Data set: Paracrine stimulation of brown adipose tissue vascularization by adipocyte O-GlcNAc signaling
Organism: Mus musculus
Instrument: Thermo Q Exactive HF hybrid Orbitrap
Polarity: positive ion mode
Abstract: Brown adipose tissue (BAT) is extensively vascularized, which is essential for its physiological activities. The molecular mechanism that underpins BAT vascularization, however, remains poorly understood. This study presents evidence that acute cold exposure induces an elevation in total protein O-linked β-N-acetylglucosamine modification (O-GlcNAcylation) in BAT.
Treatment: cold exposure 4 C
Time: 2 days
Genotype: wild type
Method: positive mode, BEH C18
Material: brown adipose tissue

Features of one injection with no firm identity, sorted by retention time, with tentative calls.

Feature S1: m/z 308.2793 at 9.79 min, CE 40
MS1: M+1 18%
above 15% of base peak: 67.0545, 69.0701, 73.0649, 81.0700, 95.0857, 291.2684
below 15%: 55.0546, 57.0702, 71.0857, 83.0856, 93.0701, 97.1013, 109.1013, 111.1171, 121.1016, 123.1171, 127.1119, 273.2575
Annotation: No formula scored well. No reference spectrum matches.

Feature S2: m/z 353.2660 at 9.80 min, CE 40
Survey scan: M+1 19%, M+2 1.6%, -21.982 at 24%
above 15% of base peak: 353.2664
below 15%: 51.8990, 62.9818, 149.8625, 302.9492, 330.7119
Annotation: Ion formula C19H38NaO4+; adduct and structure open. This ion alone may not settle the call.

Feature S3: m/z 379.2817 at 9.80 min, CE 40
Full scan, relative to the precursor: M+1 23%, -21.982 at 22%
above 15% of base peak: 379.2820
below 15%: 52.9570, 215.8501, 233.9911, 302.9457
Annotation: Ion formula C21H40NaO4+; adduct and structure open. This ion alone may not settle the call.

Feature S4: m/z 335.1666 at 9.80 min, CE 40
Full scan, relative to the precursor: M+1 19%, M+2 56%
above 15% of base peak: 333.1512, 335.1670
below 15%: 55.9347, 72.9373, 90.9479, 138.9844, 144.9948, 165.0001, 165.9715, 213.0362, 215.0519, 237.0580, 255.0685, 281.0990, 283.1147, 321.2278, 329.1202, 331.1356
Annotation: No formula scored well. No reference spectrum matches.

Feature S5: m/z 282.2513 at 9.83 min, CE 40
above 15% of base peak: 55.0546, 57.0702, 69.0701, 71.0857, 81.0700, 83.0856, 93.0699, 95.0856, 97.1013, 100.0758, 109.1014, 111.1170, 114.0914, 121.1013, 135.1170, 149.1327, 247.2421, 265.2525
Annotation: Ion formula C18H33O2+; adduct and structure open. Likely class: Fatty Acyls. The selected precursor is its M+1 isotope peak. The spectrum may be mixed.

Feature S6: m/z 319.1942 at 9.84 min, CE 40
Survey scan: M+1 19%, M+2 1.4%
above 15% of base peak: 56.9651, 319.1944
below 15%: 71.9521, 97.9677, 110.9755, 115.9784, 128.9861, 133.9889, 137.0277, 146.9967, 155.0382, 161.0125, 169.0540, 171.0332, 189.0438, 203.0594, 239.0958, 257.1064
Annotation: Probably not a sample metabolite as such: calcium adduct ion, CaC18H31O2+.

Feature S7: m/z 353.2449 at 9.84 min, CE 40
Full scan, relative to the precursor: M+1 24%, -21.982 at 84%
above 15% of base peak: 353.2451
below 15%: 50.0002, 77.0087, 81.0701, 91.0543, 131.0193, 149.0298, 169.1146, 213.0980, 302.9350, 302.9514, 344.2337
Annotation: Ion formula probably C22H34NaO2+. This ion alone may not settle the call.

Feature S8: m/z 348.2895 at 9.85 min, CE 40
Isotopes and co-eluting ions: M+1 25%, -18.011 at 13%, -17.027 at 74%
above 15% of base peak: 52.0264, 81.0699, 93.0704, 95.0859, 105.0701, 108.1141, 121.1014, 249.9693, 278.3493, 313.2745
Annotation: Ion formula probably C22H38NO2+.
Peaks: m/z 81.0699 C6H9+; m/z 93.0704 C7H9+; m/z 95.0859 C7H11+; m/z 105.0701 C8H9+; m/z 121.1014 C9H13+

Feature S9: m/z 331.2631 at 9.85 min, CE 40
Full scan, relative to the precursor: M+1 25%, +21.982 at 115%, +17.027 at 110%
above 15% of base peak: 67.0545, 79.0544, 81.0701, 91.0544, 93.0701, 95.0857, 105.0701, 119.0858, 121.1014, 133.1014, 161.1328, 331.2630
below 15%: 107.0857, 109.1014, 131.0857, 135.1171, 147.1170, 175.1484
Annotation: A weak lead: FA 22:4;O, C22H36O3, [M+H-H2O]+.
Peaks: m/z 67.0545 C5H7+; m/z 79.0544 C6H7+; m/z 81.0701 C6H9+; m/z 91.0544 C7H7+; m/z 93.0701 C7H9+; m/z 95.0857 C7H11+; m/z 105.0701 C8H9+; m/z 107.0857 C8H11+; m/z 109.1014 C8H13+; m/z 119.0858 C9H11+; m/z 121.1014 C9H13+; m/z 131.0857 C10H11+; m/z 133.1014 C10H13+; m/z 135.1171 C10H15+; m/z 147.1170 C11H15+; m/z 161.1328 C12H17+; m/z 175.1484 C13H19+; m/z 331.2630 C22H35O2+ precursor

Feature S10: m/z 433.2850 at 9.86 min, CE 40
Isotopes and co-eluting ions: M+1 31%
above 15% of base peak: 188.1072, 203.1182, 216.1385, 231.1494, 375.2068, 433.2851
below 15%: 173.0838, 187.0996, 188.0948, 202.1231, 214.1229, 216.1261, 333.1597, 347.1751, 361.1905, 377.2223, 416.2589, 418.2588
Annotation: Likely CCOc1ccc2c(c1)C(C)=CC(C)(C)N2c1cc(OCC)cc2c1NC(C)(C)C=C2C (C28H36N2O2, [M+H]+). Likely class: Quinolines and derivatives.
Peaks: m/z 173.0838 C11H11NO+•; m/z 187.0996 C12H13NO+•; m/z 188.0948 C11H12N2O+•; m/z 188.1072 C12H14NO+; m/z 202.1231 C13H16NO+; m/z 203.1182 C12H15N2O+; m/z 214.1229 C14H16NO+; m/z 216.1261 C13H16N2O+•; m/z 216.1385 C14H18NO+; m/z 231.1494 C14H19N2O+; m/z 333.1597 C21H21N2O2+; m/z 347.1751 C22H23N2O2+ loss of C6H14; m/z 361.1905 C23H25N2O2+ loss of C5H12; m/z 375.2068 C24H27N2O2+ loss of C4H10; m/z 377.2223 C24H29N2O2+ loss of C4H8; m/z 416.2589 C28H34NO2+ loss of NH3; m/z 433.2851 C28H37N2O2+ precursor
Structure candidates for C28H36N2O2 [M+H]+, most likely first: CCOc1ccc2c(c1)C(C)=CC(C)(C)N2c1cc(OCC)cc2c1NC(C)(C)C=C2C, p=0.79; other, p=0.21

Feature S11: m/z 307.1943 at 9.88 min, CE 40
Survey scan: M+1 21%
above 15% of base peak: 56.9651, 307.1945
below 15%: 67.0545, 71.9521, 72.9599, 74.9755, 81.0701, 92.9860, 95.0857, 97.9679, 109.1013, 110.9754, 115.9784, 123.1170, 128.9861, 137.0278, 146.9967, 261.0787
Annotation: No formula scored well. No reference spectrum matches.

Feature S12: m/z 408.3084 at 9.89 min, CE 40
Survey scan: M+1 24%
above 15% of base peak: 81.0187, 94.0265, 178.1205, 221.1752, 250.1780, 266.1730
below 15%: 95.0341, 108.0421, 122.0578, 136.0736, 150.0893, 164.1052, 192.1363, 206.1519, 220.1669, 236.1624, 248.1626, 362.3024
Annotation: Ranked ion formulas (unconfirmed): C22H43NNaO4+ (score 0.45, explains 100%). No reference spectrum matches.

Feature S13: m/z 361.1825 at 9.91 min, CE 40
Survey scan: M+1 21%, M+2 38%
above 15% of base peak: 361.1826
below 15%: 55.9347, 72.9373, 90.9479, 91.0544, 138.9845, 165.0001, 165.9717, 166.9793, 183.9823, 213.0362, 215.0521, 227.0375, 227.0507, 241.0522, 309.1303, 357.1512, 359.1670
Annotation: No formula scored well. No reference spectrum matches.

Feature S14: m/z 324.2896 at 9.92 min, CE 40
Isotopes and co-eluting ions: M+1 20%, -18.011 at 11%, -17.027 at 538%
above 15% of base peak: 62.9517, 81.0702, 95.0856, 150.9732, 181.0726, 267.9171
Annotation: Ion formula C20H38NO2+; adduct and structure open.

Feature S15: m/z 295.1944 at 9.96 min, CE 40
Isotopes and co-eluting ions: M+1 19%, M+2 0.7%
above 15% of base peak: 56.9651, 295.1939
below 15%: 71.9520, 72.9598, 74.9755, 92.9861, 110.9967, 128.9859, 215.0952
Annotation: Probably not a sample metabolite as such: calcium adduct ion, CaC16H31O2+.

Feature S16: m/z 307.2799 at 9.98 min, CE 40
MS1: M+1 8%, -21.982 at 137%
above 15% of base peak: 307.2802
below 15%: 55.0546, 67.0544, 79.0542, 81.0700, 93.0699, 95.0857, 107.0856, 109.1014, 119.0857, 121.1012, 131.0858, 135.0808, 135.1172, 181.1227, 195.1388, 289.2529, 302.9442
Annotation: No formula scored well. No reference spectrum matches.

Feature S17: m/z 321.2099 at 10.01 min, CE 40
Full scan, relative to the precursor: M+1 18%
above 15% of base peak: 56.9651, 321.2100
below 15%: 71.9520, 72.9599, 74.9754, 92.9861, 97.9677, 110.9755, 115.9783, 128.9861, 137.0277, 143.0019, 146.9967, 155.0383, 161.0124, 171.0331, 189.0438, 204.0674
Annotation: Probably not a sample metabolite as such: calcium adduct ion, CaC18H33O2+.

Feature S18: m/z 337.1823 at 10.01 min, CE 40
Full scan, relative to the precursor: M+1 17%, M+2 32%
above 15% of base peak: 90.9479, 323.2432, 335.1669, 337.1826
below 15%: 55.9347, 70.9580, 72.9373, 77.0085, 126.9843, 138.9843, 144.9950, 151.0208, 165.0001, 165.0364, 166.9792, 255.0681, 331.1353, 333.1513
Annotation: No formula scored well. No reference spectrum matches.

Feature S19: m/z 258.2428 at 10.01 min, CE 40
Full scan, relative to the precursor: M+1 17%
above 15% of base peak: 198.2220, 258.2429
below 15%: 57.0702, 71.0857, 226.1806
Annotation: Tentatively 3-(dodecylamino)propanoic acid, CCCCCCCCCCCCNCCC(=O)O or a related isomer (C15H31NO2, [M+H]+). Likely class: Carboxylic acids and derivatives.
Peaks: m/z 57.0702 C4H9+; m/z 198.2220 C13H28N+ loss of C2H4O2; m/z 258.2429 C15H32NO2+ precursor
Structure candidates for C15H31NO2 [M+H]+, most likely first: 3-(dodecylamino)propanoic acid, CCCCCCCCCCCCNCCC(=O)O, p=0.52; other, p=0.48

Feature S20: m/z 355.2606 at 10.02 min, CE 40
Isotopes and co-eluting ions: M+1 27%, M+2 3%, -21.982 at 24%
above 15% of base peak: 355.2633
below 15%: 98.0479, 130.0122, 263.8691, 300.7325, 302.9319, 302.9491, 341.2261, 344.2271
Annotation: Ion formula probably C22H36NaO2+. This ion alone may not settle the call.

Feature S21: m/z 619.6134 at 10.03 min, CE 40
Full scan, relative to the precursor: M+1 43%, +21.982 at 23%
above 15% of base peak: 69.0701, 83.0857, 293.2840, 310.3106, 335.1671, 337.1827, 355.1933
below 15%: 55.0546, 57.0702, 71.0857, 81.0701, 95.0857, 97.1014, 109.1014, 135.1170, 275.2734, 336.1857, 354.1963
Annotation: Ion formula probably C40H79N2O2+.
Peaks: m/z 55.0546 C4H7+; m/z 57.0702 C4H9+; m/z 69.0701 C5H9+; m/z 71.0857 C5H11+; m/z 81.0701 C6H9+; m/z 83.0857 C6H11+; m/z 95.0857 C7H11+; m/z 97.1014 C7H13+; m/z 109.1014 C8H13+; m/z 135.1170 C10H15+; m/z 275.2734 C20H35+; m/z 293.2840 C20H37O+; m/z 310.3106 C20H40NO+

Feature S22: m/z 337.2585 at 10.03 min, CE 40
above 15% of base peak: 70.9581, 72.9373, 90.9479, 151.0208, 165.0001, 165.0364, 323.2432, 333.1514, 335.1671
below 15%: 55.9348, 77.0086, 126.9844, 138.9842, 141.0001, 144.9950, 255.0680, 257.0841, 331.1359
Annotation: No formula scored well. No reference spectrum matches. The spectrum may be mixed.

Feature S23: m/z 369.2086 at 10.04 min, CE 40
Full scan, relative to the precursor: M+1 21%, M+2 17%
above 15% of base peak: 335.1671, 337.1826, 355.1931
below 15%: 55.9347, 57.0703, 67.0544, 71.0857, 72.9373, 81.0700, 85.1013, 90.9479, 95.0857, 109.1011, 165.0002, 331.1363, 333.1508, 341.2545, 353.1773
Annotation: Precursor loses CH4O to 337.1826. Ranked ion formulas (unconfirmed): C20H33O4S+ (score 0.53, explains 77%). If C20H33O4S+: main product ions: 355.1931 C19H31O4S+, 353.1773 C19H29O4S+, 337.1826 C19H29O3S+, 335.1671 C19H27O3S+, 165.0002 C8H5O2S+, 109.1011 C8H13+, 95.0857 C7H11+, 85.1013 C6H13+, 81.0700 C6H9+, 71.0857 C5H11+, 67.0544 C5H7+, 57.0703 C4H9+. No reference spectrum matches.

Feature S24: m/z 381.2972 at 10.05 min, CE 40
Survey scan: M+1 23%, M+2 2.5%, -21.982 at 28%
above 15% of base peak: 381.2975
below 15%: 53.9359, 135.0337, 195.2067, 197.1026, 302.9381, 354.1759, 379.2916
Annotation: Ion formula C21H42NaO4+; adduct and structure open. This ion alone may not settle the call.

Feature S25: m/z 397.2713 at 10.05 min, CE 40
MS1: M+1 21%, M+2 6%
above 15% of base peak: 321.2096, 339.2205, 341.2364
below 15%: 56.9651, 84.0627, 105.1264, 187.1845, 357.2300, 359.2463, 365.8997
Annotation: Ion formula C21H42KO4+; adduct and structure open. This ion alone may not settle the call. Some main peaks are unassigned, so the spectrum may be mixed.
